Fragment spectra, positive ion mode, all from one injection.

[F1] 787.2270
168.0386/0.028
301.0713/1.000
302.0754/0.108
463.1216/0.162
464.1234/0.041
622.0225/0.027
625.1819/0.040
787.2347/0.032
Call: Ion C34H43O21+, likely [M+H]+ of C34H42O21; structure open. Class: Flavonoids. Elutes at 1.5 min.
Fragment ions: 301.0713 C16H13O6+; 463.1216 C22H23O11+; 787.2347 C34H43O21+ precursor

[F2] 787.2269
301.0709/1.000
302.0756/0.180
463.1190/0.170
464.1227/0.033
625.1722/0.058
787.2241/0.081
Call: Ion C34H43O21+, likely [M+H]+ of C34H42O21; structure open. Elutes at 1.5 min.
Fragment ions: 301.0709 C16H13O6+; 625.1722 C24H33O19+

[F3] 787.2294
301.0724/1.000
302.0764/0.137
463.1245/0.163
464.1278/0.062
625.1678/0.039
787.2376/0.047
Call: Ion C34H43O21+, likely [M+H]+ of C34H42O21; structure open. Class: Flavonoids. Elutes at 1.7 min.
Fragment ions: 301.0724 C16H13O6+; 463.1245 C22H23O11+; 787.2376 C34H43O21+ precursor

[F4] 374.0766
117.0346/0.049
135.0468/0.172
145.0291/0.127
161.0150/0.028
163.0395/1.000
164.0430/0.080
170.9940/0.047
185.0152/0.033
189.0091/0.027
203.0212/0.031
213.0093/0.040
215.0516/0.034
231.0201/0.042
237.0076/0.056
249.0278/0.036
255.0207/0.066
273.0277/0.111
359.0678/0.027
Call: Ranked ion formulas (unconfirmed): C13H17N3O8P+ (score 0.12, explains 97%). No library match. Elutes at 2.2 min.

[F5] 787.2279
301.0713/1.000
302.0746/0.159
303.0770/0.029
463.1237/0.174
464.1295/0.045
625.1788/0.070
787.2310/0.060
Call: Ion C34H43O21+, likely [M+H]+ of C34H42O21; structure open. Class: Flavonoids. Elutes at 2.3 min.
Fragment ions: 301.0713 C16H13O6+; 463.1237 C22H23O11+; 625.1788 C28H33O16+; 787.2310 C34H43O21+ precursor

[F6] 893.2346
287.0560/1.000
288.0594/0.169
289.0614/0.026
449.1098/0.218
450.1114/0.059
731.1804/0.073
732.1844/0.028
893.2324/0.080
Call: Tentatively Cyanidin-3-p-hydroxybenzoyl sophoroside-5-glucoside, O=C(OCC1OC(OC2C(Oc3cc4c(OC5OC(CO)C(O)C(O)C5O)cc(O)cc4[o+]c3-c3ccc(O)c(O)c3)OC(CO)C(O)C2O)C(O)C(O)C1O)c1ccc(O)cc1 or a related isomer (C40H45O23, [M]+). Class: Flavonoids. Elutes at 3.2 min.
Possible structures for C40H45O23 [M]+ (probability): Cyanidin-3-p-hydroxybenzoyl sophoroside-5-glucoside, O=C(OCC1OC(OC2C(Oc3cc4c(OC5OC(CO)C(O)C(O)C5O)cc(O)cc4[o+]c3-c3ccc(O)c(O)c3)OC(CO)C(O)C2O)C(O)C(O)C1O)c1ccc(O)cc1 (41%); O=C(OCC1OC(Oc2cc3c(OC4OC(CO)C(O)C(O)C4O)cc(O)cc3[o+]c2-c2ccc(O)c(O)c2)C(OC2OC(CO)C(O)C(O)C2O)C(O)C1O)c1ccc(O)cc1 (23%); O=C(OCC1OC(Oc2cc(O)c3cc(OC4OC(CO)C(O)C(O)C4O)c(-c4ccc(O)c(O)c4)[o+]c3c2)C(O)C(O)C1O)c1ccc(OC2OC(CO)C(O)C(O)C2O)cc1 (11%); something else (25%)
Fragment ions: 287.0560 C15H11O6+; 731.1804 C34H35O18+; 893.2324 C40H45O23+ precursor

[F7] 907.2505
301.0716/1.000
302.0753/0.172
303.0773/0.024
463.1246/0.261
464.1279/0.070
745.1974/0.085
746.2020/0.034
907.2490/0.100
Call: Ion C41H47O23+, likely [M]+ of C41H47O23; structure open. Class: Flavonoids. Elutes at 3.3 min.
Possible structures for C41H47O23 [M]+ (probability): Peonidin 3-p-hydroxybenzoyl sophoroside-5-glucoside, COc1cc(-c2[o+]c3cc(O)cc(OC4OC(CO)C(O)C(O)C4O)c3cc2OC2OC(COC(=O)c3ccc(O)cc3)C(O)C(O)C2OC2OC(CO)C(O)C(O)C2O)ccc1O (19%); something else (81%)
Fragment ions: 301.0716 C16H13O6+; 745.1974 C35H37O18+; 907.2490 C41H47O23+ precursor

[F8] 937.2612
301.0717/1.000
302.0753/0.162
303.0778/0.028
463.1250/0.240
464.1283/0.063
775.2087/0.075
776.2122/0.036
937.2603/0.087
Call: Ion C42H49O24+, likely [M]+ of C42H49O24; structure open. Elutes at 3.4 min.
Fragment ions: 301.0717 C16H13O6+; 775.2087 C36H39O19+; 937.2603 C42H49O24+ precursor

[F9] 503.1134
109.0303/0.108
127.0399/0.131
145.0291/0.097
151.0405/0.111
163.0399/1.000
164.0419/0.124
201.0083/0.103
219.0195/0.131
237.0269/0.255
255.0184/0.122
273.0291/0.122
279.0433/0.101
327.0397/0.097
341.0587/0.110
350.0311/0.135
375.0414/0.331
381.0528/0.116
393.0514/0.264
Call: Losses from the precursor: C6H10O5 to 341.0587. No formula scored well. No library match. Elutes at 3.5 min.

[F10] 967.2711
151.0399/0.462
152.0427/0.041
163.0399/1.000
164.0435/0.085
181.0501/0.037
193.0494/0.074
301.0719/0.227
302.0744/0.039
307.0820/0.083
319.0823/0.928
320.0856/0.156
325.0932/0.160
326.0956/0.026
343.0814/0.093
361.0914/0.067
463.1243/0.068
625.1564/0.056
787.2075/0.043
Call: Tentative composition C43H51O25+. Elutes at 3.5 min.
Fragment ions: 151.0399 C8H7O3+; 163.0399 C9H7O3+; 193.0494 C10H9O4+; 301.0719 C16H13O6+; 307.0820 C15H15O7+; 319.0823 C16H15O7+; 325.0932 C15H17O8+; 787.2075 C37H39O19+

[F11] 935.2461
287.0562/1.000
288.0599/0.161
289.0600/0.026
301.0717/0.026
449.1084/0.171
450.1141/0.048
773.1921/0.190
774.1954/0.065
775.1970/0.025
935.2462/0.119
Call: Tentatively Cyanidin 3-(caffeoyl-sophoroside) 5-glucoside, O=C(C=Cc1ccc(O)c(O)c1)OCC1OC(OC2C(Oc3cc4c(OC5OC(CO)C(O)C(O)C5O)cc(O)cc4[o+]c3-c3ccc(O)c(O)c3)OC(CO)C(O)C2O)C(O)C(O)C1O or a related isomer (C42H47O24, [M]+). Class: Flavonoids. Elutes at 3.6 min.
Possible structures for C42H47O24 [M]+ (probability): Cyanidin 3-(caffeoyl-sophoroside) 5-glucoside, O=C(C=Cc1ccc(O)c(O)c1)OCC1OC(OC2C(Oc3cc4c(OC5OC(CO)C(O)C(O)C5O)cc(O)cc4[o+]c3-c3ccc(O)c(O)c3)OC(CO)C(O)C2O)C(O)C(O)C1O (28%); Cyanidin 3-(6''-caffeylsophoroside)-5-glucoside, O=C(C=Cc1ccc(O)c(O)c1)OCC1OC(Oc2cc3c(OC4OC(CO)C(O)C(O)C4O)cc(O)cc3[o+]c2-c2ccc(O)c(O)c2)C(OC2OC(CO)C(O)C(O)C2O)C(O)C1O (27%); something else (45%)
Fragment ions: 287.0562 C15H11O6+; 773.1921 C36H37O19+; 935.2462 C42H47O24+ precursor

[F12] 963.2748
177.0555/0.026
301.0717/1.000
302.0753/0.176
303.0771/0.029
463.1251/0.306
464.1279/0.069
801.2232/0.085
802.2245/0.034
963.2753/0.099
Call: Tentatively COc1cc(C=CC(=O)OC2C(O)C(COC3OC(C)C(O)C(O)C3O)OC(Oc3cc4c(OC5OC(CO)C(O)C(O)C5O)cc(O)cc4[o+]c3-c3cc(O)c(O)c(OC)c3)C2O)ccc1O or a related isomer (C44H51O24, [M]+). Class: Flavonoids. Elutes at 3.6 min.
Fragment ions: 301.0717 C16H13O6+; 801.2232 C38H41O19+; 963.2753 C44H51O24+ precursor

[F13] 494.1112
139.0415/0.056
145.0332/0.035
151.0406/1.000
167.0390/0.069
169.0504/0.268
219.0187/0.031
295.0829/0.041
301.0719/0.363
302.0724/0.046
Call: Ranked ion formulas (unconfirmed): C25H20NO10+ (score 0.27, explains 95%); C22H24NO10S+ (score 0.24, explains 100%). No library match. Elutes at 3.6 min.

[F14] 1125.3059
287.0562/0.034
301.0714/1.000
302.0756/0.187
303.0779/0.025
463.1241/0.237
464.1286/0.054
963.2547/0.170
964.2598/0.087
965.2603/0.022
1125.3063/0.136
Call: Tentatively COc1cc(C=CC(=O)OC2C(OC3C(Oc4cc5c(OC6OC(CO)C(O)C(O)C6O)cc(O)cc5[o+]c4-c4ccc(O)c(O)c4)OC(COC(=O)C=Cc4ccc(O)cc4)C(O)C3O)OC(CO)C(O)C2O)cc(OC)c1O or a related isomer (C53H57O27, [M]+). Class: Flavonoids. Elutes at 3.9 min.
Fragment ions: 301.0714 C16H13O6+; 963.2547 C47H47O22+; 1125.3063 C53H57O27+ precursor

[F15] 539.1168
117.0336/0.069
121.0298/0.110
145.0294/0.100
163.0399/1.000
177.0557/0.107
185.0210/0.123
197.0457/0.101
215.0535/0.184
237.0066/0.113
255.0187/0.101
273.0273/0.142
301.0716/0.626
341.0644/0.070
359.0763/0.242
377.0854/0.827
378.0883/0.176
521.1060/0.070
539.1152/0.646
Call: [M+Na]+ of C25H24O12; probably Isochlorogenic acid A, O=C(C=Cc1ccc(O)c(O)c1)OC1CC(O)(C(=O)O)CC(OC(=O)C=Cc2ccc(O)c(O)c2)C1O or a near isomer. Elutes at 4.0 min.
Possible structures for C25H24O12 [M+Na]+ (probability): 3,4-di-O-caffeoylquinic acid, O=C(C=Cc1ccc(O)c(O)c1)OC1CC(O)(C(=O)O)CC(O)C1OC(=O)C=Cc1ccc(O)c(O)c1 (16%); O=C(C=Cc1ccc(O)c(O)c1)OC1CC(OC(=O)C=Cc2ccc(O)c(O)c2)C(O)C(O)(C(=O)O)C1 (11%); Isochlorogenic acid A, O=C(C=Cc1ccc(O)c(O)c1)OC1CC(O)(C(=O)O)CC(OC(=O)C=Cc2ccc(O)c(O)c2)C1O (11%); 1,4-Dicaffeoylquinic acid, O=C(C=Cc1ccc(O)c(O)c1)OC1C(O)CC(OC(=O)C=Cc2ccc(O)c(O)c2)(C(=O)O)CC1O (10%); something else (52%)
Fragment ions: 121.0298 C7H5O2+; 145.0294 C9H5O2+; 163.0399 C9H7O3+; 177.0557 C10H9O3+; 185.0210 C9H6NaO3+; 215.0535 C7H12NaO6+; 273.0273 C10H9O9+; 521.1060 C25H22NaO11+ loss of H2O; 539.1152 C25H24NaO12+ precursor

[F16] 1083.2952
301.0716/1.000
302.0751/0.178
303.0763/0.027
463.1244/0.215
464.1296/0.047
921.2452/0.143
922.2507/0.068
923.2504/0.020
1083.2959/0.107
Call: Tentative composition C51H55O26+. Elutes at 4.0 min.
Fragment ions: 301.0716 C16H13O6+; 921.2452 C45H45O21+; 1083.2959 C51H55O26+ precursor

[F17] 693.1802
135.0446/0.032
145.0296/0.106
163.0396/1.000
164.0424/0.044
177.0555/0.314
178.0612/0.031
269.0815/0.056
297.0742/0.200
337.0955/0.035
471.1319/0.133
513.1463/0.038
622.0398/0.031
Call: Tentatively COc1cc(C=CC(=O)OC2C(OC(=O)C=Cc3ccc(O)c(O)c3)CC(O)(C(=O)O)CC2OC(=O)C=Cc2ccc(O)c(O)c2)ccc1O or a related isomer (C35H32O15, [M+H]+). Class: Organooxygen compounds. Elutes at 4.3 min.
Possible structures for C35H32O15 [M+H]+ (probability): COc1cc(C=CC(=O)OC2C(OC(=O)C=Cc3ccc(O)c(O)c3)CC(O)(C(=O)O)CC2OC(=O)C=Cc2ccc(O)c(O)c2)ccc1O (36%); COc1cc(C=CC(=O)OC2CC(O)(C(=O)O)CC(OC(=O)C=Cc3ccc(O)c(O)c3)C2OC(=O)C=Cc2ccc(O)c(O)c2)ccc1O (in silico) (9%); something else (55%)
Fragment ions: 145.0296 C9H5O2+; 163.0396 C9H7O3+; 177.0555 C10H9O3+; 269.0815 C16H13O4+

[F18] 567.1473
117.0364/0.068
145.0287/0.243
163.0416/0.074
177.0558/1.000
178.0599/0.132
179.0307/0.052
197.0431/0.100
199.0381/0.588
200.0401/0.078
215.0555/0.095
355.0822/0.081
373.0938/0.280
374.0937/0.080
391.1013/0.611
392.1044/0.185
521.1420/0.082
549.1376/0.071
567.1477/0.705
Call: Tentatively 3,5-Diferuloylquinic acid, COc1cc(C=CC(=O)OC2CC(O)(C(=O)O)CC(OC(=O)C=Cc3ccc(O)c(OC)c3)C2O)ccc1O or a related isomer (C27H28O12, [M+Na]+). Class: Organooxygen compounds. Elutes at 4.5 min.
Fragment ions: 163.0416 C9H7O3+; 177.0558 C10H9O3+; 179.0307 C7H8NaO4+; 197.0431 C7H10NaO5+; 521.1420 C26H26NaO10+ loss of CH2O2; 549.1376 C27H26NaO11+ loss of H2O; 567.1477 C27H28NaO12+ precursor

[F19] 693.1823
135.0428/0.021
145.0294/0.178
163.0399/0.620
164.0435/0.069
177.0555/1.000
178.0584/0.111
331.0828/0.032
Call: Tentatively COc1cc(C=CC(=O)OC2C(OC(=O)C=Cc3ccc(O)c(O)c3)CC(O)(C(=O)O)CC2OC(=O)C=Cc2ccc(O)c(O)c2)ccc1O or a related isomer (C35H32O15, [M+H]+). Elutes at 4.5 min.
Possible structures for C35H32O15 [M+H]+ (probability): COc1cc(C=CC(=O)OC2C(OC(=O)C=Cc3ccc(O)c(O)c3)CC(O)(C(=O)O)CC2OC(=O)C=Cc2ccc(O)c(O)c2)ccc1O (36%); COc1cc(C=CC(=O)OC2CC(O)(C(=O)O)CC(OC(=O)C=Cc3ccc(O)c(O)c3)C2OC(=O)C=Cc2ccc(O)c(O)c2)ccc1O (in silico) (9%); something else (55%)
Fragment ions: 145.0294 C9H5O2+; 163.0399 C9H7O3+; 177.0555 C10H9O3+

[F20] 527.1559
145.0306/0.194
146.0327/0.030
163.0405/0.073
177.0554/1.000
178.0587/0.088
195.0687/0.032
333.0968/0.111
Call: Tentatively COc1ccc(C=CC(=O)OC2CC(O)(C(=O)O)CC(O)C2OC(=O)C=Cc2ccc(O)c(OC)c2)cc1O or a related isomer (C27H28O12, [M+H-H2O]+). Elutes at 4.6 min.
Possible structures for C27H28O12 [M+H-H2O]+ (probability): COc1ccc(C=CC(=O)OC2CC(O)(C(=O)O)CC(O)C2OC(=O)C=Cc2ccc(O)c(OC)c2)cc1O (13%); 4,5-Diferuloylquinic acid, COc1cc(C=CC(=O)OC2CC(O)(C(=O)O)CC(O)C2OC(=O)C=Cc2ccc(O)c(OC)c2)ccc1O (8%); something else (79%)
Fragment ions: 145.0306 C9H5O2+; 163.0405 C9H7O3+; 177.0554 C10H9O3+

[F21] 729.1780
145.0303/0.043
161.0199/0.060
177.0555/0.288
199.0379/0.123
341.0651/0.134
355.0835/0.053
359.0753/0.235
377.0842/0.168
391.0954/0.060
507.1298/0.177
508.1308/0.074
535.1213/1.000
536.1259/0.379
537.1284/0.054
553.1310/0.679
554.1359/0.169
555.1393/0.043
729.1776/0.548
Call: Ion C36H34NaO15+, likely [M+Na]+ of C36H34O15; structure open. Class: Organooxygen compounds. This ion alone may not settle the call. Elutes at 4.8 min.
Fragment ions: 145.0303 C9H5O2+; 729.1776 C36H34NaO15+ precursor

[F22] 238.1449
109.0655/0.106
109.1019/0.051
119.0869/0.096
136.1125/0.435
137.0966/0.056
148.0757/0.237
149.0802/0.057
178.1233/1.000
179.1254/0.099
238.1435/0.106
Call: Ion C13H20NO3+, likely [M+H]+ of C13H19NO3; structure open. Elutes at 5.4 min.
Fragment ions: 109.0655 C7H9O+; 109.1019 C8H13+; 119.0869 C9H11+; 136.1125 C9H14N+; 137.0966 C9H13O+; 148.0757 C9H10NO+ loss of C4H10O2; 178.1233 C11H16NO+ loss of C2H4O2; 238.1435 C13H20NO3+ precursor

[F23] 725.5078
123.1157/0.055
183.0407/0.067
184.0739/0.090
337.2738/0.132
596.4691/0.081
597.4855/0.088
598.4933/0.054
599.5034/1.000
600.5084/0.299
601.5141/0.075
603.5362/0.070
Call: Ion C41H74O8P+, likely [M+H]+ of C41H73O8P; structure open. Elutes at 9.5 min.
Possible structures for C41H73O8P [M+H]+ (probability): CCCCCC=CCC=CCCCCCCCC(=O)OCC(COP(=O)(O)OCC)OC(=O)CCCCCCCC=CCC=CCCCCC (30%); CCC=CCC=CCC=CCCCCCCCCCC(=O)OC(COC(=O)CCCCCCCC=CCCCCCC)COP(=O)(O)OCC (9%); something else (61%)
Fragment ions: 183.0407 C5H12O5P+; 337.2738 C21H37O3+

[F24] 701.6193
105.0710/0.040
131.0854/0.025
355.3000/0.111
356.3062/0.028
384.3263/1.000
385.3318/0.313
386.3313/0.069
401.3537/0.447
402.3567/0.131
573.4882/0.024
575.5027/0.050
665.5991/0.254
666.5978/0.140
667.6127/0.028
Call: Tentative composition C44H81N2O4+. Class: Fatty Acyls. Elutes at 9.6 min.
Possible structures for C44H80N2O4 [M+H]+ (probability): CCCCCCC(O)CCCCCCCCCCC(=O)NCc1cccc(CNC(=O)CCCCCCCCCCC(O)CCCCCC)c1 (28%); CCCCCCC(O)CCCCCCCCCCC(=O)NCc1ccc(CNC(=O)CCCCCCCCCCC(O)CCCCCC)cc1 (17%); CCCCCCCC(O)CCCCCCCCCC(=O)NCc1cccc(CNC(=O)CCCCCCCCCC(O)CCCCCCC)c1 (3%); something else (52%)
Fragment ions: 384.3263 C26H42NO+; 401.3537 C26H45N2O+; 575.5027 C37H67O4+; 665.5991 C44H77N2O2+ loss of 2 H2O

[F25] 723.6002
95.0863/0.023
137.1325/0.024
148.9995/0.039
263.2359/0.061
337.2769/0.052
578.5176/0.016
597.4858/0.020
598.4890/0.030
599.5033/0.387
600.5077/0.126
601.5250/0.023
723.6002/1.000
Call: Ion C44H80N2NaO4+, likely [M+Na]+ of C44H80N2O4; structure open. This ion alone may not settle the call. Elutes at 9.6 min.
Fragment ions: 95.0863 C7H11+; 723.6002 C44H80N2NaO4+ precursor

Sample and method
Source given for the study: food metagenome
Instrument: maXis
Preparation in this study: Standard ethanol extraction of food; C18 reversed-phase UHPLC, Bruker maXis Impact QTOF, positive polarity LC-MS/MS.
Method: C18 UHPLC, positive mode, maXis Impact
Extract: ethanol
Material: Sweet_potato_raw
Study: GFOP - Food - plate26 fruit/veg mixed
Tags: GFOP, food, fruit, mixed foods
Repository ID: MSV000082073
